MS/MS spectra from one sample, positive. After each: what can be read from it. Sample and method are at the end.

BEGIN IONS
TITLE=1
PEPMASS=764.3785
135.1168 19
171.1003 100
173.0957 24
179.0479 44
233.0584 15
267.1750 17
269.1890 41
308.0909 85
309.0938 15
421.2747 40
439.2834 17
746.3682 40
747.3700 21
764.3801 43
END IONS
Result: Best ion formula, uncertain: C38H58N3O11S+. Confidence 0.52. Retention 4.7 min.
Peak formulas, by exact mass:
135.1168 = C10H15+
171.1003 = C9H15O3+
173.0957 = C12H13O+
269.1890 = C19H25O+
746.3682 = C38H56N3O10S+ loss of H2O
747.3700 = C38H57N3O10S+•
764.3801 = C38H58N3O11S+ precursor

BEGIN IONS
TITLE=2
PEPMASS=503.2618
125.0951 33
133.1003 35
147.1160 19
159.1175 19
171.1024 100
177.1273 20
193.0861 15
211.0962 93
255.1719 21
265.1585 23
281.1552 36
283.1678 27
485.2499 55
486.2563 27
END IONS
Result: Best ion formula, uncertain: C28H39O8+. Confidence 0.76. Retention 5.1 min.
Peak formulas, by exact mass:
125.0951 = C8H13O+
133.1003 = C10H13+
147.1160 = C11H15+
177.1273 = C12H17O+
193.0861 = C11H13O3+
211.0962 = C11H15O4+
255.1719 = C18H23O+
265.1585 = C19H21O+
283.1678 = C19H23O2+
485.2499 = C28H37O7+ loss of H2O
486.2563 = C28H38O7+•

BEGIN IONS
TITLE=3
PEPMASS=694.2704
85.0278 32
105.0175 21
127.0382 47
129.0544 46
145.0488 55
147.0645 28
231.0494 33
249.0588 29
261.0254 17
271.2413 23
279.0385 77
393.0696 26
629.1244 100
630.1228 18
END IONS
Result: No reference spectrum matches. No formula scored well. Fragments with one fitting formula: 129.0544 C6H9O3+, 105.0175 C3H5O4+, 85.0278 C4H5O2+. Retention 4.8 min.

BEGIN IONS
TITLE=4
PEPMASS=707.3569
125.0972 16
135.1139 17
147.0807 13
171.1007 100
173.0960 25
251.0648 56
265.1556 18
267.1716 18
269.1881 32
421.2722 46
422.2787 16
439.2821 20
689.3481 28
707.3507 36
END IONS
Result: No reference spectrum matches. No formula scored well. Retention 4.8 min.

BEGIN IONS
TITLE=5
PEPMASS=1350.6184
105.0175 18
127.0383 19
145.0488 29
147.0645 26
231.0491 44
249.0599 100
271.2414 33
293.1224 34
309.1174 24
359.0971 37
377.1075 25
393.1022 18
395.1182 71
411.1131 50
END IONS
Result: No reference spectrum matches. No formula scored well. Fragments with one fitting formula: 105.0175 C3H5O4+. Retention 5.0 min.

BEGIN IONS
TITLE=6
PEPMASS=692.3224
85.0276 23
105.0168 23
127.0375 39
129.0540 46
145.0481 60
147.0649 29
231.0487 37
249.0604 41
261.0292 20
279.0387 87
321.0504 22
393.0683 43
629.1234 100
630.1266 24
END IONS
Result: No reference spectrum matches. No formula scored well. Fragments with one fitting formula: 105.0168 C3H5O4+, 85.0276 C4H5O2+. Retention 4.8 min.

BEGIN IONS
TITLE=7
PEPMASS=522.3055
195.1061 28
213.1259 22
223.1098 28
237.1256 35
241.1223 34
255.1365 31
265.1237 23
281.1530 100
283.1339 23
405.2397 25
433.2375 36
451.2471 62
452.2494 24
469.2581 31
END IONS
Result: Best ion formula, uncertain: C28H44NO8+. Likely class: Steroids and steroid derivatives. Confidence 0.84. Retention 4.9 min.
Peak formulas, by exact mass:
213.1259 = C15H17O+
223.1098 = C16H15O+
237.1256 = C17H17O+
241.1223 = C16H17O2+
255.1365 = C17H19O2+
281.1530 = C19H21O2+
283.1339 = C21H17N+•
405.2397 = C27H33O3+ loss of CH11NO5
433.2375 = C28H33O4+ loss of H11NO4
451.2471 = C28H35O5+ loss of H9NO3
469.2581 = C28H37O6+ loss of 2 H2O + NH3

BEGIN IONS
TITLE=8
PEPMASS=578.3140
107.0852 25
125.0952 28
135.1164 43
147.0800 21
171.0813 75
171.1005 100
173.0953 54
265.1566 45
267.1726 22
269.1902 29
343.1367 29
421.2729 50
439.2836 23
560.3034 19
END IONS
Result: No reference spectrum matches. No formula scored well. Neutral losses: H2O to 560.3034. Fragments with one fitting formula: 135.1164 C10H15+, 107.0852 C8H11+. Retention 4.7 min.

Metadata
Source given for the study: food metagenome
Mass spectrometer: maXis
Extract: ethanol-water (19:1)
Method: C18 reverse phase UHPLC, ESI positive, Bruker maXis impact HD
Material: Salsa_verde_or_salsa_green
Setting: solid material, frozen
Food category: food_source_plant
Study: GFOP - Food - Beverage - Data set 1
